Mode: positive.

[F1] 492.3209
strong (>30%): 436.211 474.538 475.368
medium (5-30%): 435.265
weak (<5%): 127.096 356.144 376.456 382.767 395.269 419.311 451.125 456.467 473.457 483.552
Ion formula probably C28H47NO4P+. Another ion of the same compound would help confirm this. Some main peaks are unassigned, so the spectrum may be mixed. Elutes at 4895 s.

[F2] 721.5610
strong (>30%): 184.027 595.435 [C34H62NO5P+•] 606.497 [C37H69NO3P+]
medium (5-30%): 469.314 580.507 [C39H66NO2+] 594.519 596.404 597.608 [C41H77N2+] 605.476 [C36H66N2O3P+] 620.491 661.497 679.554 703.819 704.567
A weak lead: SM 37:4;O2, C42H79N2O6P, [M+H-H2O]+. A better scan would help confirm this. Elutes at 4988 s.

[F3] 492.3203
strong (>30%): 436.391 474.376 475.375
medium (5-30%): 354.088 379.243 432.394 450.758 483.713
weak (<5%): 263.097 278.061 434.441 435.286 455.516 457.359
Ion formula probably C28H47NO4P+. Another ion of the same compound would help confirm this. Some main peaks are unassigned, so the spectrum may be mixed. Elutes at 5070 s.

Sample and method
Organism or sample type: Homo sapiens
Acquired on: LTQ Orbitrap Velos
Preparation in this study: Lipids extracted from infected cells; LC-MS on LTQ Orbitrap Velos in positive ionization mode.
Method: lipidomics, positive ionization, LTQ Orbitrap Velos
Dose: MOI 5
Time: 12 h post-infection
Treatment: icSARS-CoV infection
Strain: 2B4
Material: cells
Study: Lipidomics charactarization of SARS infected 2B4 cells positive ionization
Keywords: proteomics
Repository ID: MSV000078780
